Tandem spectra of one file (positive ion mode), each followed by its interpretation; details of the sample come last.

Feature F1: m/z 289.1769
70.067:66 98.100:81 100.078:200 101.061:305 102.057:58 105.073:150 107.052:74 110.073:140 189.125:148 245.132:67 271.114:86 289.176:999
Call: Ion formula probably C13H25N2O5+. A better scan would help confirm this. Estimated probability 0.75. Retention 0.8 min.
Peaks:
- 70.067: C4H8N+
- 100.078: C5H10NO+ (C8H15NO4 lost)
- 101.061: C5H9O2+ (C8H16N2O3 lost)
- 102.057: C4H8NO2+ (C9H17NO3 lost)
- 189.125: C8H17N2O3+ (C5H8O2 lost)
- 289.176: precursor

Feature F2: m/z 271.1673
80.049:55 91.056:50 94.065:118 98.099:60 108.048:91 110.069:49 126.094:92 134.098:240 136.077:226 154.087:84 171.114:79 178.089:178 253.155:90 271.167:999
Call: Ion formula probably C13H23N2O4+. Estimated probability 0.69. Retention 1.8 min.
Peaks:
- 80.049: C5H6N+ (C8H17NO4 lost)
- 91.056: C7H7+ (C6H16N2O4 lost)
- 94.065: C6H8N+ (C7H15NO4 lost)
- 134.098: C9H12N+ (C4H11NO4 lost)
- 136.077: C8H10NO+ (C5H13NO3 lost)
- 154.087: C8H12NO2+ (C5H11NO2 lost)
- 171.114: C8H15N2O2+ (C5H8O2 lost)
- 178.089: C10H12NO2+ (C3H11NO2 lost)
- 253.155: C13H21N2O3+ (H2O lost)
- 271.167: precursor

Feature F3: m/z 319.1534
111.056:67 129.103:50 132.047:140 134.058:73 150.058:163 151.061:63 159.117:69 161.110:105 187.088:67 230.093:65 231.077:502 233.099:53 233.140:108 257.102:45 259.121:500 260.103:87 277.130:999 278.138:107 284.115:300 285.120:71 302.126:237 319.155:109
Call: Ion formula probably C14H19N6O3+. A better scan would help confirm this. Estimated probability 0.74. Retention 2.0 min.
Peaks:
- 111.056: C5H7N2O+
- 129.103: C6H13N2O+ (C8H6N4O2 lost)
- 134.058: C3H8N3O3+ (C11H11N3 lost)
- 150.058: C8H8NO2+ (C6H11N5O lost)
- 161.110: C10H13N2+ (C4H6N4O3 lost)
- 187.088: C11H11N2O+ (C3H8N4O2 lost)
- 259.121: C13H15N4O2+ (CH4N2O lost)
- 277.130: C13H17N4O3+ (CH2N2 lost)
- 284.115: C14H14N5O2+ (H2O + NH3 lost)
- 302.126: C14H16N5O3+ (NH3 lost)
- 319.155: precursor

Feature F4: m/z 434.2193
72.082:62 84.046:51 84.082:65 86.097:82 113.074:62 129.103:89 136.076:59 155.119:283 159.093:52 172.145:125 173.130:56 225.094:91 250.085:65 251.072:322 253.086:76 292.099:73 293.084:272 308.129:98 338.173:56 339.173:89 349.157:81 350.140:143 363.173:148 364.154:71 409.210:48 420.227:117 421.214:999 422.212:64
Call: Small ions: 86.097 C5H12N+, 84.082 C5H10N+, 84.046 C4H6NO+, 72.082 C4H10N+. Retention 3.0 min.

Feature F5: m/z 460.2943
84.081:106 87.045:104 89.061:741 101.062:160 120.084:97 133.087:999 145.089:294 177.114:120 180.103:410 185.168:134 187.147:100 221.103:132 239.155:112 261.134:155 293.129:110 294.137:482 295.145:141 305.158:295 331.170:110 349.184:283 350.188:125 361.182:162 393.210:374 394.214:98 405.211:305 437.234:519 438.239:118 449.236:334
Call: Small ions: 101.062 C5H9O2+, 89.061 C4H9O2+, 87.045 C4H7O2+, 84.081 C5H10N+. Possible markers: 89.061 (polyethylene glycol unit). Retention 3.7 min.

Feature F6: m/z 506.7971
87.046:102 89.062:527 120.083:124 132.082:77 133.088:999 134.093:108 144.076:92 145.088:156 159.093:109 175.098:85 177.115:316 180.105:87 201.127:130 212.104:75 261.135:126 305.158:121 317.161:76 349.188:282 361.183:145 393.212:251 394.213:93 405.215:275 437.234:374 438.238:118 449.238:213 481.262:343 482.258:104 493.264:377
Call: Small ions: 132.082 C9H10N+, 120.083 C8H10N+, 89.062 C4H9O2+, 87.046 C4H7O2+. Possible markers: 89.062 (polyethylene glycol unit). Retention 3.7 min.

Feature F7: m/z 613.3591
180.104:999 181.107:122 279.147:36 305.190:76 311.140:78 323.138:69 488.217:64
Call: Ion C33H49N4O7+, likely [M+H]+ of C33H48N4O7; structure open. Class: Tetrapyrroles and derivatives. A better scan would help confirm this. Estimated probability 0.84. Retention 4.6 min.
Peaks:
- 180.104: C10H14NO2+
- 305.190: C17H25N2O3+
- 323.138: C14H19N4O5+

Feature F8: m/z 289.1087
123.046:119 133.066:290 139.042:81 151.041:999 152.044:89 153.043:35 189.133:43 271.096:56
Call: Ion C16H17O5+, likely [M+H]+ of C16H16O5; structure open. Estimated probability 0.79. Retention 4.7 min.
Peaks:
- 123.046: C7H7O2+ (C9H10O3 lost)
- 133.066: C9H9O+ (C7H8O4 lost)
- 139.042: C7H7O3+ (C9H10O2 lost)
- 151.041: C8H7O3+ (C8H10O2 lost)

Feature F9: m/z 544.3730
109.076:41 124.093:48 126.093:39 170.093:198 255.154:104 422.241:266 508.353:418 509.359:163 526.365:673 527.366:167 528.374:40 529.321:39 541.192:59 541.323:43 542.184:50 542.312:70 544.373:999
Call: Precursor loses H2O to 526.365, 2 H2O to 508.353. Retention 4.7 min.

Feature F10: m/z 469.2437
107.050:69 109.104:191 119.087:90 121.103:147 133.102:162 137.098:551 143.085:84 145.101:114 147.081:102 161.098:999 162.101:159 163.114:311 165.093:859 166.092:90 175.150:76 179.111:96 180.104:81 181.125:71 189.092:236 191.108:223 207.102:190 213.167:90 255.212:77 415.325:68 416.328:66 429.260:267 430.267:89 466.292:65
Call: Ion formula probably C24H37O9+. Estimated probability 0.81. Retention 4.8 min.
Peaks:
- 107.050: C7H7O+
- 109.104: C8H13+
- 119.087: C9H11+
- 121.103: C9H13+
- 133.102: C10H13+
- 137.098: C9H13O+
- 143.085: C11H11+
- 147.081: C10H11O+
- 161.098: C11H13O+
- 163.114: C11H15O+
- 165.093: C10H13O2+
- 175.150: C13H19+
- 181.125: C11H17O2+
- 189.092: C12H13O2+
- 191.108: C12H15O2+
- 207.102: C12H15O3+
- 213.167: C16H21+
- 255.212: C19H27+

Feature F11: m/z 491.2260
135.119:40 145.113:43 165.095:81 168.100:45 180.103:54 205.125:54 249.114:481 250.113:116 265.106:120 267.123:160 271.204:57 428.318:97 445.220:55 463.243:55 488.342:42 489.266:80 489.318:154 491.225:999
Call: Ion formula probably C24H36NaO9+. Another ion of the same compound would help confirm this. Estimated probability 0.79. Retention 4.8 min.
Peaks:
- 135.119: C10H15+
- 205.125: C13H17O2+
- 265.106: C12H18NaO5+
- 267.123: C12H20NaO5+
- 271.204: C17H28NaO+
- 445.220: C23H34NaO7+ (CH2O2 lost)
- 491.225: precursor

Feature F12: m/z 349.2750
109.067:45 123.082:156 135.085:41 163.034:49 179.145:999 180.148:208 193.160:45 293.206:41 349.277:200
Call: Tentatively 12,15-Epoxy-13,14-dimethyleicosa-10,12,14-trienoic acid, CCCCCc1oc(C=CCCCCCCCCC(=O)O)c(C)c1C or a related isomer (C22H36O3, [M+H]+). Estimated probability 0.50. Retention 5.5 min.
Peaks:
- 109.067: C7H9O+
- 123.082: C8H11O+
- 179.145: C12H19O+ (C10H18O2 lost)
- 193.160: C13H21O+ (C9H16O2 lost)
- 349.277: precursor
Possible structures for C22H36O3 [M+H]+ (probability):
- 12,15-Epoxy-13,14-dimethyleicosa-10,12,14-trienoic acid, CCCCCc1oc(C=CCCCCCCCCC(=O)O)c(C)c1C, p=0.50
- 10-(4-octylfuran-3-yl)dec-8-enoic acid, CCCCCCCCc1cocc1CC=CCCCCCCC(=O)O, p=0.04
- none of these, p=0.46

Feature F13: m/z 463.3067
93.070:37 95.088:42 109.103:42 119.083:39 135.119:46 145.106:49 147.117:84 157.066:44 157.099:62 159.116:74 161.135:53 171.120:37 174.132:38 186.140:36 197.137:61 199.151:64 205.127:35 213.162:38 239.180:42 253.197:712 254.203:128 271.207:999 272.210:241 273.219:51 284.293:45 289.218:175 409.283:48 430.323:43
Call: Ion C27H43O6+, likely [M+H]+ of C27H42O6; structure open. A better scan would help confirm this. Estimated probability 0.92. Retention 5.8 min.
Peaks:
- 109.103: C8H13+
- 135.119: C10H15+
- 157.066: C11H9O+
- 161.135: C12H17+
- 199.151: C15H19+
- 239.180: C18H23+
- 253.197: C19H25+
- 271.207: C19H27O+ (C8H16O5 lost)
- 289.218: C19H29O2+ (C8H14O4 lost)

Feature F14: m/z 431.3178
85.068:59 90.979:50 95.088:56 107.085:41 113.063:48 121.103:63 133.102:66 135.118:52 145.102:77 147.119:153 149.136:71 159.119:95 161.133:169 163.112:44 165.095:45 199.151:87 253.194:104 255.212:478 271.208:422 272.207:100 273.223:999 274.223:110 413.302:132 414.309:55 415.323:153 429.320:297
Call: Ion C27H43O4+, likely [M+H]+ of C27H42O4; structure open. Class: Steroids and steroid derivatives. Estimated probability 0.89. Retention 7.1 min.
Peaks:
- 121.103: C9H13+
- 133.102: C10H13+
- 135.118: C10H15+
- 145.102: C11H13+
- 147.119: C11H15+
- 159.119: C12H15+
- 161.133: C12H17+
- 163.112: C11H15O+
- 199.151: C15H19+
- 255.212: C19H27+ (C8H16O4 lost)
- 271.208: C19H27O+ (C8H16O3 lost)
- 273.223: C19H29O+ (C8H14O3 lost)

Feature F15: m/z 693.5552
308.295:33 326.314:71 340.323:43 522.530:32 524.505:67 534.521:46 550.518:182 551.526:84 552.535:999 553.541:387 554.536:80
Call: A weak lead: PE-Cer 35:0;O3, C37H77N2O7P, [M+H]+. Estimated probability 0.96. Retention 7.3 min.
Peaks:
- 340.323: C21H42NO2+

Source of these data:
Species: Homo sapiens
MS platform: maXis
Preparation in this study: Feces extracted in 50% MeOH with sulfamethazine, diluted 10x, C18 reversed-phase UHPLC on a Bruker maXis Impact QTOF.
Study design: Fecal samples from people with HIV who use opioids and methamphetamine were profiled by untargeted metabolomics. Each sample was run with and without a buffer, alongside blanks and standard mixes. The design mainly compares the two preparations.
Treatment: no buffer
Clinical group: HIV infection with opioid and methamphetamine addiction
Extract: 50% methanol
Method: C18 RP-UHPLC, Bruker maXis Impact
Material: feces
Data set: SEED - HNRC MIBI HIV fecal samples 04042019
